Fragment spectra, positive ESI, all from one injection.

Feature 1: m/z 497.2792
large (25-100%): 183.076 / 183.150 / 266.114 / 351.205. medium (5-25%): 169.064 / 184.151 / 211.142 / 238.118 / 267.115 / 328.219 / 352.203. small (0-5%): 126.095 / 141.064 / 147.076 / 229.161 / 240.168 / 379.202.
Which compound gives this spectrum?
Ion C23H38N5O7+, likely [M+H]+ of C23H37N5O7; structure open. Class: Polypeptides. The selected precursor is its M+1 isotope peak. Retention 195 s.

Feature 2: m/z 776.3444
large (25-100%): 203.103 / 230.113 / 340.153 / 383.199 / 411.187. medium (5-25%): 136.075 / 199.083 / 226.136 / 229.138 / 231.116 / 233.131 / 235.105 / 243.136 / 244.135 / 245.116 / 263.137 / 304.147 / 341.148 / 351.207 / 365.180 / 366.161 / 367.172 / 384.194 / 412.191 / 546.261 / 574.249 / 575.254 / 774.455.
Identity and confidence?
Fragments: 235.105 C7H15N4O5+, 226.136 C14H16N3+, 136.075 C8H10NO+. Ion C35H50N7O13+, likely [M+H]+ of C35H49N7O13; structure open. Class: Polypeptides. Retention 196 s.

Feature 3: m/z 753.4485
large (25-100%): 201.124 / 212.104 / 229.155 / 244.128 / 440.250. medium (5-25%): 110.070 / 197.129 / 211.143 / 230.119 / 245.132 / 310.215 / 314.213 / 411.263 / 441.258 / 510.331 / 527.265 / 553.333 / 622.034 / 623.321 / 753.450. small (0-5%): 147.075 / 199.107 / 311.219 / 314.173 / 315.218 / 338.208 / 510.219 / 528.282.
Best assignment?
Peaks explained: 623.321 C27H43N8O9+, 527.265 C25H39N2O10+, 229.155 C11H21N2O3+, 212.104 C9H14N3O3+, 201.124 C9H17N2O3+, 197.129 C10H17N2O2+. Ion C35H61N8O10+, likely [M+H]+ of C35H60N8O10; structure open. Retention 196 s.

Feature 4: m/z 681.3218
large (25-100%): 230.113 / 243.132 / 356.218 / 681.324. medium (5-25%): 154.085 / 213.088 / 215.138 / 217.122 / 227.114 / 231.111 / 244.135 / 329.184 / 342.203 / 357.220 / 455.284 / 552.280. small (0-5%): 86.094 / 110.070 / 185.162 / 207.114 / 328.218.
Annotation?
[M+Na]+ of C32H46N6O9; a weak lead is CC(NC(=O)C(N)C(C)C)C(=O)N1CCCC1C(=O)NC(Cc1ccccc1)C(=O)N1CCCC1C(=O)NC(CCC(=O)O)C(=O)O or something close to it. This ion alone may not settle the call. Retention 196 s.

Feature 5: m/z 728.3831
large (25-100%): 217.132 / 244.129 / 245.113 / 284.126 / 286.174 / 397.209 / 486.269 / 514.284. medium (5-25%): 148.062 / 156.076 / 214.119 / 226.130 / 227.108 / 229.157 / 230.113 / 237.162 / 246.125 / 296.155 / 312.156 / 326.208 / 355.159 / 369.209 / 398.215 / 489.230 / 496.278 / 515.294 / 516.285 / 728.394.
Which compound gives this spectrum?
Unknown. Retention 196 s.

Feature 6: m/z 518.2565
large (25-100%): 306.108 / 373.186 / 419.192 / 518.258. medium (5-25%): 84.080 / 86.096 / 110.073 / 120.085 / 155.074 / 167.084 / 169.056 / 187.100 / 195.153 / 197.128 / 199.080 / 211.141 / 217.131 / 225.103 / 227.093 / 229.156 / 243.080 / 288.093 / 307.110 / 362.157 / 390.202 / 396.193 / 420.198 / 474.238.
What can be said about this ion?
Ion C23H37N5NaO7+, likely [M+Na]+ of C23H37N5O7; structure open. This scan alone may not settle the call. Retention 197 s.

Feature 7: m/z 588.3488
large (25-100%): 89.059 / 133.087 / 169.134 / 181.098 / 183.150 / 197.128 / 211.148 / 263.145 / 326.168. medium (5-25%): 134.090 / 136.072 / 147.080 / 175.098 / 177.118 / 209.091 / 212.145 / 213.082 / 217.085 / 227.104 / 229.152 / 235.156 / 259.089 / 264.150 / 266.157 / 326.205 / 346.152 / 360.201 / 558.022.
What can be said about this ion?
Low-mass fragments fit 89.059 C4H9O2+. Commonly read as 89.059 (polyethylene glycol unit), though other structures fit. Retention 197 s.

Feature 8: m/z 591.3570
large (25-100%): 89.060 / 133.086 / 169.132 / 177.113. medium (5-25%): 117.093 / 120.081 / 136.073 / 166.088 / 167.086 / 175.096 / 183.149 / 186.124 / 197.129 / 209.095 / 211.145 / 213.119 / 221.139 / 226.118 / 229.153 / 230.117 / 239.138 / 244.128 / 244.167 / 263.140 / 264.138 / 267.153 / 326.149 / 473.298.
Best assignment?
Assigned ions: 177.113 C8H17O4+, 133.086 C6H13O3+, 89.060 C4H9O2+. [M+H]+ of C26H54O14, probably HO-PEG13-OH, OCCOCCOCCOCCOCCOCCOCCOCCOCCOCCOCCOCCOCCO. Class: Organooxygen compounds. Retention 198 s.
Structure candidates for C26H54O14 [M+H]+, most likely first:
- HO-PEG13-OH, OCCOCCOCCOCCOCCOCCOCCOCCOCCOCCOCCOCCOCCO (85%)
- not listed (15%)

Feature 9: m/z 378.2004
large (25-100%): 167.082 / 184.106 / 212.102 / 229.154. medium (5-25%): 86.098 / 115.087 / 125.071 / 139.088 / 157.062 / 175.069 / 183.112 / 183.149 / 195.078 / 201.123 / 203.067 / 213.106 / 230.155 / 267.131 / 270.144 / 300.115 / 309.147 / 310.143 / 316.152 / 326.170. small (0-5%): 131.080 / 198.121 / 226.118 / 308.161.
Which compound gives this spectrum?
Reads as magnesium adduct ion (MgC18H30N2O5+). Retention 198 s.

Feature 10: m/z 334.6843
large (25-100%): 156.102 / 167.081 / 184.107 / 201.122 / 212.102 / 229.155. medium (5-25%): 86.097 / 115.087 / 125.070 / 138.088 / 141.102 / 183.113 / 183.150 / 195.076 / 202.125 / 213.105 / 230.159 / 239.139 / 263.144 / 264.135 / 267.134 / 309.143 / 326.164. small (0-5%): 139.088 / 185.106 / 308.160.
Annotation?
Low-mass fragments fit 115.087 C5H11N2O+, 86.097 C5H12N+. Retention 199 s.

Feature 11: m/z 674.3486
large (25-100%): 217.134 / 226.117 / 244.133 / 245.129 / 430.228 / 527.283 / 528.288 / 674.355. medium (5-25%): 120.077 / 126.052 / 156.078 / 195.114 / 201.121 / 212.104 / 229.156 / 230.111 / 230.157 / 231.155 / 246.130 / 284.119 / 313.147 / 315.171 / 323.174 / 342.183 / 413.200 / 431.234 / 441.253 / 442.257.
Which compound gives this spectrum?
Mass differences fit C6H10O4 to 528.288. Likely CC(C)C(NC(=O)C(CO)NC(=O)C(CCC(N)=O)NC(=O)C1CCCN1C(=O)C1CCCN1C(=O)C(N)Cc1ccccc1)C(=O)O or a close isomer (C32H47N7O9, [M+H]+). Class: Polypeptides. Retention 200 s.
Structure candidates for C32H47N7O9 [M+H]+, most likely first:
- CC(C)C(NC(=O)C(CO)NC(=O)C(CCC(N)=O)NC(=O)C1CCCN1C(=O)C1CCCN1C(=O)C(N)Cc1ccccc1)C(=O)O (71%)
- not listed (29%)

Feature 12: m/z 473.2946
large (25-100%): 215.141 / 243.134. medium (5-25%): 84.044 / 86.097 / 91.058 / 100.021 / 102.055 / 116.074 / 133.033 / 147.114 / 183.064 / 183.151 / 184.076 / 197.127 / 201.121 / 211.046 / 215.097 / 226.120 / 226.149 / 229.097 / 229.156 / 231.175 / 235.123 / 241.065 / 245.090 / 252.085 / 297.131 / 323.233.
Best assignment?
Ion C22H41N4O7+, likely [M+H]+ of C22H40N4O7; structure open. This scan alone may not settle the call. Retention 202 s.

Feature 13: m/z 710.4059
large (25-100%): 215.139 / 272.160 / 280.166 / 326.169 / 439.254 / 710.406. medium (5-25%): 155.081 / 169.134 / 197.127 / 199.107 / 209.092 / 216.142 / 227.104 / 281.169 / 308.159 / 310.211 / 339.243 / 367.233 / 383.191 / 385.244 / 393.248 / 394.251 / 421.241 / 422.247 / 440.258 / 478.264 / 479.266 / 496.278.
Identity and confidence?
Main product ions: 280.166 C14H22N3O3+, 215.139 C10H19N2O3+, 209.092 C10H13N2O3+, 199.107 C9H15N2O3+, 169.134 C9H17N2O+, 155.081 C7H11N2O2+. [M+H]+ of C33H55N7O10; a weak lead is CC(C)CC(NC(=O)C(NC(=O)C1CCCN1C(=O)C(N)CCC(=O)O)C(C)C)C(=O)NCC(=O)N1CCCC1C(=O)NC(C(=O)O)C(C)C or something close to it. Class: Polypeptides. Retention 202 s.
Structure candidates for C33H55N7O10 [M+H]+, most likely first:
- CC(C)CC(NC(=O)C(NC(=O)C1CCCN1C(=O)C(N)CCC(=O)O)C(C)C)C(=O)NCC(=O)N1CCCC1C(=O)NC(C(=O)O)C(C)C (66%)
- not listed (34%)

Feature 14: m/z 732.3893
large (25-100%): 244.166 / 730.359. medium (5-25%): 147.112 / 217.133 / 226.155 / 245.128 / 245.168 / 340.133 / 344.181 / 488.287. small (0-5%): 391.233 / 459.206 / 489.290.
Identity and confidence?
Ion C35H54N7O10+, likely [M+H]+ of C35H53N7O10; structure open. This scan alone may not settle the call. Retention 204 s.

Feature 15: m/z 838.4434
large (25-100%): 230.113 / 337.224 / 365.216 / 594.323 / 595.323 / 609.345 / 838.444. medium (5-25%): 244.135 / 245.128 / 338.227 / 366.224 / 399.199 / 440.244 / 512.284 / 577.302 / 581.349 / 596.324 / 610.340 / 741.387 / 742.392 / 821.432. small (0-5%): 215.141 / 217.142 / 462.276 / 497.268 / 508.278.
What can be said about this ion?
[M+H]+ of C41H59N9O10; a weak lead is CCC(C)C(NC(=O)C1CCCN1C(=O)CNC(=O)C1CCCN1C(=O)C(Cc1ccccc1)NC(=O)C1CCCN1)C(=O)N1CCCC1C(=O)NC(CC(N)=O)C(=O)O or something close to it. Class: Peptidomimetics. Retention 205 s.
Structure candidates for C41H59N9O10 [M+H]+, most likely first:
- CCC(C)C(NC(=O)C1CCCN1C(=O)CNC(=O)C1CCCN1C(=O)C(Cc1ccccc1)NC(=O)C1CCCN1)C(=O)N1CCCC1C(=O)NC(CC(N)=O)C(=O)O (51%)
- CC(C)CC(NC(=O)C1CCCN1C(=O)CNC(=O)C1CCCN1C(=O)C(Cc1ccccc1)NC(=O)C1CCCN1)C(=O)N1CCCC1C(=O)NC(CC(N)=O)C(=O)O (in silico) (5%)
- not listed (44%)

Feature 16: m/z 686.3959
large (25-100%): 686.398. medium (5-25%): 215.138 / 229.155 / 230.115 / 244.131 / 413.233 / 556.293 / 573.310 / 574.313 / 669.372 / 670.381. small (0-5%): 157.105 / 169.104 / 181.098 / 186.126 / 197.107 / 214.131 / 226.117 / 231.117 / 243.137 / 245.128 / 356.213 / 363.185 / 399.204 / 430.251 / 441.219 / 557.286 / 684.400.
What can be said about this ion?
Mass differences fit NH3 to 669.372. Fragment formulas: 669.372 C33H49N8O7+, 441.219 C17H29N8O6+, 214.131 C8H16N5O2+, 197.107 C13H13N2+. Best ion formula, uncertain: C33H52N9O7+. Retention 206 s.
Structure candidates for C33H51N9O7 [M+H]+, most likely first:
- CCC(C)C(NC(=O)C1CCCN1C(=O)C(Cc1ccccc1)NC(=O)C1CCCN1C(=O)CNC(=O)C(N)CCCNC(=N)N)C(=O)O (40%)
- not listed (60%)

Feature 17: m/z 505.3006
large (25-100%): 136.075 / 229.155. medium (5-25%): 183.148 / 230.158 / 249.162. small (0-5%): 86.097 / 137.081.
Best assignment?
Peaks explained: 229.155 C11H21N2O3+, 183.148 C10H19N2O+, 136.075 C8H10NO+, 86.097 C5H12N+. [M+H]+ of C26H40N4O6; a weak lead is CCC(C)C(NC(=O)C1CCCN1C(=O)C(NC(=O)C(N)Cc1ccc(O)cc1)C(C)CC)C(=O)O or something close to it. Retention 207 s.
Structure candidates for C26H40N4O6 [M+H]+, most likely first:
- CCC(C)C(NC(=O)C1CCCN1C(=O)C(NC(=O)C(N)Cc1ccc(O)cc1)C(C)CC)C(=O)O (38%)
- CCC(C)C(NC(=O)C1CCCN1C(=O)C(CC(C)C)NC(=O)C(N)Cc1ccc(O)cc1)C(=O)O (in silico) (3%)
- CCC(C)C(NC(=O)C(N)Cc1ccc(O)cc1)C(=O)N1CCCC1C(=O)NC(CC(C)C)C(=O)O (in silico) (3%)
- not listed (56%)

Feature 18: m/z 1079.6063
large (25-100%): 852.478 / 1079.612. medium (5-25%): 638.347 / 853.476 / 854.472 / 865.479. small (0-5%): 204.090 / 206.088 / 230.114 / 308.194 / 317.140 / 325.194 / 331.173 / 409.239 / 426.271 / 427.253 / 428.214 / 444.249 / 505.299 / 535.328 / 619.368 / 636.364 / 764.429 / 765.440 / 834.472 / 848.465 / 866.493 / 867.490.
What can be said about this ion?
Ion C49H83N12O15+, likely [M+H]+ of C49H82N12O15; structure open. Class: Polypeptides. This scan alone may not settle the call. Retention 208 s.
Structure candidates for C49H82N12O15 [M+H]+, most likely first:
- CCC(C)C(NC(=O)C(N)CC(N)=O)C(=O)N1CCCC1C(=O)N1CCCC1C(=O)NC(CC(C)C)C(=O)NC(C(=O)NC(CCC(N)=O)C(=O)NC(C(=O)N1CCCC1C(=O)NC(C(=O)O)C(C)C)C(C)O)C(C)O (28%)
- not listed (72%)

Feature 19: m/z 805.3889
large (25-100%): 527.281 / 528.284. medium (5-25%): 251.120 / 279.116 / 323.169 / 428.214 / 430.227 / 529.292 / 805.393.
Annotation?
Ion C37H57N8O10S+, likely [M+H]+ of C37H56N8O10S; structure open. Retention 208 s.
Structure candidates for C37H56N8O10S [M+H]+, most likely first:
- CSCCC(N)C(=O)NC(Cc1ccccc1)C(=O)N1CCCC1C(=O)N1CCCC1C(=O)NC(CCC(N)=O)C(=O)NC(CO)C(=O)NC(C(=O)O)C(C)C (in silico) (21%)
- not listed (79%)

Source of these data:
Instrument: maXis
Treatment: Phenalanocholic acid
Time: 3 h
Setting: bioreactor
Title: Bile Acid Bioreactor Samples
